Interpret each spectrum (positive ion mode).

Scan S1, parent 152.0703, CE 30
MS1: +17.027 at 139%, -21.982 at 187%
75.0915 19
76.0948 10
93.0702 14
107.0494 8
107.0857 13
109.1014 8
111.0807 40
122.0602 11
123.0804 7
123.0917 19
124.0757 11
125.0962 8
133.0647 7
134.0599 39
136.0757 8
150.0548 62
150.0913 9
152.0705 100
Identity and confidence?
Precursor loses H2O to 134.0599, CO to 124.0757, CH2O to 122.0602, CH3NO to 107.0494. Fragments: 134.0599 C8H8NO+, 93.0702 C7H9+. Ion formula C8H10NO2+; adduct and structure open. Retention time: 12.5 min.

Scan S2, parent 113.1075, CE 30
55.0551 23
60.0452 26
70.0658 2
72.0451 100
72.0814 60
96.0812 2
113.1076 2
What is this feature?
Ion formula C6H13N2+; adduct and structure open. Some main peaks are unassigned, so the spectrum may be mixed. Retention time: 12.8 min.

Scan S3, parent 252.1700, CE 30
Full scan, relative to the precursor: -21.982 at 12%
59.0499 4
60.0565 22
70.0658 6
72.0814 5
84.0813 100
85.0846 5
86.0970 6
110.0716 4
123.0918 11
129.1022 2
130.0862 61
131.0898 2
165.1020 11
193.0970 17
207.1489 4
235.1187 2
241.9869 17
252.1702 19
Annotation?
Precursor loses C3H9N to 193.0970. Peaks explained: 193.0970 C10H13N2O2+, 165.1020 C9H13N2O+, 130.0862 C6H12NO2+, 84.0813 C5H10N+. Ion C13H22N3O2+, likely [M]+ of C13H22N3O2; structure open. Likely class: Carboxylic acids and derivatives. Confidence 0.85. Retention time: 13.0 min.
Structure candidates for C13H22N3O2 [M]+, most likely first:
  CN(C)c1cc[n+](CCCCC(N)C(=O)O)cc1 (in silico): 0.20
  none of these: 0.80

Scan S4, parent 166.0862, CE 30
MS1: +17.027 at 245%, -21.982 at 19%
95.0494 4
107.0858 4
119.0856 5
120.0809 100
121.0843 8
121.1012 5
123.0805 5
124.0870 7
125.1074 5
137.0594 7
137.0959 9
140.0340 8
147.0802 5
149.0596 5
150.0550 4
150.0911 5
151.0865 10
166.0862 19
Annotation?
Precursor loses CH2O2 to 120.0809. Main product ions: 149.0596 C9H9O2+, 137.0594 C8H9O2+, 123.0805 C8H11O+, 120.0809 C8H10N+. Likely Phenylalanine, NC(Cc1ccccc1)C(=O)O (C9H11NO2, [M+H]+). Likely class: Carboxylic acids and derivatives. Confidence 0.88. Retention time: 13.0 min.
Structure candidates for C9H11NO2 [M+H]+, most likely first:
  Phenylalanine, NC(Cc1ccccc1)C(=O)O: 0.88
  none of these: 0.12

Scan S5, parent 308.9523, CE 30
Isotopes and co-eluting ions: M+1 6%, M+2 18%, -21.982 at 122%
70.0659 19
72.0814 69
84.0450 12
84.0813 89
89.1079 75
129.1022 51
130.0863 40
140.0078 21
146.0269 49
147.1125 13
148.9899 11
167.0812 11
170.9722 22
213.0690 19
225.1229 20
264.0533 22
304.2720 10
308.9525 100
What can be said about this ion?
Fragments with one fitting formula: 89.1079 C4H13N2+, 84.0813 C5H10N+, 84.0450 C4H6NO+, 72.0814 C4H10N+, 70.0659 C4H8N+. Commonly read as 84.0813 (lysine or pipecolate immonium), 70.0659 (proline immonium), though other structures fit. Retention time: 13.1 min.

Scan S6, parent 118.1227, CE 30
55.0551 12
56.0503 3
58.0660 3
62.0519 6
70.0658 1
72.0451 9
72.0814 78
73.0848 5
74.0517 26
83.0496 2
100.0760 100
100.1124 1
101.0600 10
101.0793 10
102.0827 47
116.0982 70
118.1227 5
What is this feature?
Precursor loses C2H6O to 72.0814. Fragment formulas: 72.0814 C4H10N+, 55.0551 C4H7+. Ion C6H16NO+, likely [M+H]+ of C6H15NO; structure open. Some main peaks are unassigned, so the spectrum may be mixed. The spectrum may be mixed. Retention time: 12.7 min.

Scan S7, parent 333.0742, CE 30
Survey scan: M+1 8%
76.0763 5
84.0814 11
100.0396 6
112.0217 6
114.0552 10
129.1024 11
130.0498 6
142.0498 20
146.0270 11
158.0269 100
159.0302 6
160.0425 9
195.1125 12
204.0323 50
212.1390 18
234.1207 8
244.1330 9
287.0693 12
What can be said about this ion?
Precursor loses CH2O2 to 287.0693, C5H7NO3 to 204.0323. Ion formula probably C12H17N2O7S+. Confidence 0.65. Retention time: 12.3 min.

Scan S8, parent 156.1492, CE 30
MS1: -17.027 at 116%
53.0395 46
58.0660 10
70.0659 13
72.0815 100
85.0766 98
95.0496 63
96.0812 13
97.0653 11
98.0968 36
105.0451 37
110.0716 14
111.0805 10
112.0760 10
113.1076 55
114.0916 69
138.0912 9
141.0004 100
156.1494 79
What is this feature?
Fragment formulas: 85.0766 C4H9N2+, 72.0815 C4H10N+. Ion formula probably C8H18N3+. Confidence 0.80. Retention time: 12.7 min.

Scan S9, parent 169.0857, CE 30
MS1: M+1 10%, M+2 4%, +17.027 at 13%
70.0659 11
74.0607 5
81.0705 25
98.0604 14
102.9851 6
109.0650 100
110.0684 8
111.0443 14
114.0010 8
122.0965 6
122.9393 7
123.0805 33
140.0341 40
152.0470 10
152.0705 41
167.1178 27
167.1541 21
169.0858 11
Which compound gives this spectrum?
Precursor loses CH2O2 to 123.0805, C2H4O2 to 109.0650. Fragments with one fitting formula: 98.0604 C5H8NO+, 81.0705 C6H9+, 74.0607 C3H8NO+. Retention time: 12.2 min.

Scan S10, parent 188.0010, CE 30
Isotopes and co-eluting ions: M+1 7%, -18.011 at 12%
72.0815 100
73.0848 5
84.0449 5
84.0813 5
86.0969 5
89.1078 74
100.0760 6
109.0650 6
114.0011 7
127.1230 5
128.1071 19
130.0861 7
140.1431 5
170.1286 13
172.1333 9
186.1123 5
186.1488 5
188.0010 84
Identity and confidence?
Fragments with one fitting formula: 84.0449 C4H6NO+. Retention time: 12.2 min.

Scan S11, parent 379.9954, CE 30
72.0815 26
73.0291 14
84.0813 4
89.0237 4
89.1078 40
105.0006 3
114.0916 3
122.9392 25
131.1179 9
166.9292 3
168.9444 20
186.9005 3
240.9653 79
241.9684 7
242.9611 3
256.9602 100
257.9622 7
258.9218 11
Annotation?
Fragments with one fitting formula: 89.1078 C4H13N2+, 73.0291 C3H5O2+, 72.0815 C4H10N+. Retention time: 12.8 min.

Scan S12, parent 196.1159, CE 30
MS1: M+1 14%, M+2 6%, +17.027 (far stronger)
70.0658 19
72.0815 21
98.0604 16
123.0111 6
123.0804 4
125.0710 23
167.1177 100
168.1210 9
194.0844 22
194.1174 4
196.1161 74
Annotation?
Ion C10H15N2O2+, likely [M+H]+ of C10H14N2O2; structure open. The selected precursor is its M+1 isotope peak. Confidence 0.71. Retention time: 12.2 min.

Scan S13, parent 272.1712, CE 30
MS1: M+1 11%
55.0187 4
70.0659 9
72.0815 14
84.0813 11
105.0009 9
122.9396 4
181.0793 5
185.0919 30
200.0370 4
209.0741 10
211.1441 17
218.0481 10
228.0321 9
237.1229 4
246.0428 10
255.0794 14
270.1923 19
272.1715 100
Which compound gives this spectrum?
Ion formula probably C11H22N5O3+. This ion alone may not settle the call. Retention time: 13.0 min.

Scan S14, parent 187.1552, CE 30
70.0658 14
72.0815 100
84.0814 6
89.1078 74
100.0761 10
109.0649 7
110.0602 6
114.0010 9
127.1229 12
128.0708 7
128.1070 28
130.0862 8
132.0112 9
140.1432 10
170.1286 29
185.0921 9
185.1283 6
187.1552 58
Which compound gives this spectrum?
Peaks explained: 170.1286 C8H16N3O+, 128.1070 C7H14NO+, 127.1229 C7H15N2+, 89.1078 C4H13N2+, 72.0815 C4H10N+, 70.0658 C4H8N+. Ion formula probably C8H19N4O+. Confidence 0.86. The spectrum may be mixed. Retention time: 12.3 min.
Structure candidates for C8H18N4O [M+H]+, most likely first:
  C3:0 Agmatine, CCC(=O)NCCCCNC(=N)N: 0.15
  none of these: 0.85

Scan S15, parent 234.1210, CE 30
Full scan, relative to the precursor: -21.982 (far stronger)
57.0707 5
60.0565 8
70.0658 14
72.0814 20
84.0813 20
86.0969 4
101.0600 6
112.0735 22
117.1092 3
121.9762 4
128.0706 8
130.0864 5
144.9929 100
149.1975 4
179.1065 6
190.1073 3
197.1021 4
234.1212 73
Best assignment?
Ion formula C10H17N3NaO2+; adduct and structure open. This ion alone may not settle the call. Retention time: 12.6 min.

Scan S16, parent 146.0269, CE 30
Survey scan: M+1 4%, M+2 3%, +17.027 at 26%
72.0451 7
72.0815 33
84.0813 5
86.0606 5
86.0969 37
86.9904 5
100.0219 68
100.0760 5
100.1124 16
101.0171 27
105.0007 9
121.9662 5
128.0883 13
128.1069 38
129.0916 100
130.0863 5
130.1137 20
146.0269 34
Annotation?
Precursor loses CH2O2 to 100.0219. Ion formula C5H8NO2S+; adduct and structure open. A better scan would help confirm this. Some main peaks are unassigned, so the spectrum may be mixed. Retention time: 12.3 min.

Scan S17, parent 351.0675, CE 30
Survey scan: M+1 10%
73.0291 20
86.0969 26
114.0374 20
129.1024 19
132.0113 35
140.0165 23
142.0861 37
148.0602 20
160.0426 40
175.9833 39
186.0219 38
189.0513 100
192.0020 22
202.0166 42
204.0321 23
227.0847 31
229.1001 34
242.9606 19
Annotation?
Fragments with one fitting formula: 86.0969 C5H12N+, 73.0291 C3H5O2+. Commonly read as 86.0969 (leucine or isoleucine immonium), though other structures fit. Candidate ion formulas, none certain: C12H19N2O6S2+ 0.37. Retention time: 12.2 min.

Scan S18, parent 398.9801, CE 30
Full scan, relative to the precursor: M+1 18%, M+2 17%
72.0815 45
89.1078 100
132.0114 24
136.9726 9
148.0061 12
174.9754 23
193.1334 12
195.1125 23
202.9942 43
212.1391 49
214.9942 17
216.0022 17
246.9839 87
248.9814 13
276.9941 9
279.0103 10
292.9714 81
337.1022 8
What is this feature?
Fragments with one fitting formula: 89.1078 C4H13N2+, 72.0815 C4H10N+. Retention time: 12.3 min.

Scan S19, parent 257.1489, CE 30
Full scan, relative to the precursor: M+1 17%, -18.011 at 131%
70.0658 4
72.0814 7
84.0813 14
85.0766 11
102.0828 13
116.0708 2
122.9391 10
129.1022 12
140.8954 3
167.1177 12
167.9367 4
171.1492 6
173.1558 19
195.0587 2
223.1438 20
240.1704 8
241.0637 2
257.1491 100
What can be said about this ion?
Precursor loses C3H2O3 to 171.1492. Ion formula probably C12H21N2O4+. This ion alone may not settle the call. Retention time: 12.7 min.

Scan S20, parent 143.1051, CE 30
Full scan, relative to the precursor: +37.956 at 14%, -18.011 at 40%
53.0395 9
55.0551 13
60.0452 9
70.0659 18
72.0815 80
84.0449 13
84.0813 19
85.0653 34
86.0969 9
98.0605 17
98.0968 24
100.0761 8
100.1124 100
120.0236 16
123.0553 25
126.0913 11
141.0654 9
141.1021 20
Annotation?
Fragments with one fitting formula: 98.0968 C6H12N+, 85.0653 C5H9O+, 84.0813 C5H10N+, 72.0815 C4H10N+, 70.0659 C4H8N+. Commonly read as 84.0813 (lysine or pipecolate immonium), 70.0659 (proline immonium), though other structures fit. Retention time: 12.5 min.

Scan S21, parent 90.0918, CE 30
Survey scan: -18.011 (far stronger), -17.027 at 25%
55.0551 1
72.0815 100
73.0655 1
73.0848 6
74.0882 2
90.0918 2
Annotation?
Precursor loses H2O to 72.0815. Tentatively Dimethylethanolamine, CN(C)CCO or a related isomer (C4H11NO, [M+H]+). Likely class: Organonitrogen compounds. Confidence 0.52. Retention time: 12.6 min.
Structure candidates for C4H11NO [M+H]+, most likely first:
  Dimethylethanolamine, CN(C)CCO: 0.45
  none of these: 0.55

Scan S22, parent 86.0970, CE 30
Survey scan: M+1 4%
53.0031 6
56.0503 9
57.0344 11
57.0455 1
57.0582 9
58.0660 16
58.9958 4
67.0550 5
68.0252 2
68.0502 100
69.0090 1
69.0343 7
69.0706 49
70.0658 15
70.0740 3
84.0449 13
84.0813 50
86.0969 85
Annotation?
Precursor loses NH3 to 69.0706, C2H4 to 58.0660. Assigned ions: 69.0706 C5H9+, 58.0660 C3H8N+. Ion C5H12N+, likely [M+H]+ of C5H11N; structure open. Retention time: 13.0 min.

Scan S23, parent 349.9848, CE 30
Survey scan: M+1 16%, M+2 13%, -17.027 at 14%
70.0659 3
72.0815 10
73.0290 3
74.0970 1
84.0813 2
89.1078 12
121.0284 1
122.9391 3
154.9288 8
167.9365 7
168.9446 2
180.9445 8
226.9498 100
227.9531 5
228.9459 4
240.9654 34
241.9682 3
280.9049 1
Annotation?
Reads as inorganic or metal-containing ion. Confidence 0.80. Retention time: 13.0 min.

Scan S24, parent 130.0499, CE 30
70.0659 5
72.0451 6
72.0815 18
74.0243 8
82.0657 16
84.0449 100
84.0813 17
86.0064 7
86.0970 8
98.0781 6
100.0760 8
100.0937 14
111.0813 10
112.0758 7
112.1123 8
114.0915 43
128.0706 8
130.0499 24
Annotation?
Precursor loses CH2O2 to 84.0449. Fragments: 84.0449 C4H6NO+, 74.0243 C2H4NO2+, 72.0451 C3H6NO+. Ion C5H8NO3+, likely [M+H]+ of C5H7NO3; structure open. Retention time: 12.2 min.

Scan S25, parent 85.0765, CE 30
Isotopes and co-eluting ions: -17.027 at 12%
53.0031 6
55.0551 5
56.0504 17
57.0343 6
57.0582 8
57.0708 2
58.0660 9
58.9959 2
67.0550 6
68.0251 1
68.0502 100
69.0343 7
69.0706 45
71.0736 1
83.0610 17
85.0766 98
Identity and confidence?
Precursor loses NH3 to 68.0502. Assigned ions: 68.0502 C4H6N+, 56.0504 C3H6N+. Ion formula probably C4H9N2+. Confidence 0.73. Retention time: 13.0 min.

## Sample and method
Sample origin: Mus musculus gut microbiota
Acquired on: Thermo Q Exactive Orbitrap
Study design: Fecal microbiota from mice were cultured anaerobically with 13C-labelled inulin or 13C-cellulose to trace fiber-derived metabolites. The design pairs each mouse sample across the two fibers, and the culture medium was analysed by stable isotope-resolved metabolomics.
Method: HILIC positive mode
Material: culture medium of fecal microbiota
Treatment: 13C-cellulose
Time: 24 h
Dose: 4 g/L
Study: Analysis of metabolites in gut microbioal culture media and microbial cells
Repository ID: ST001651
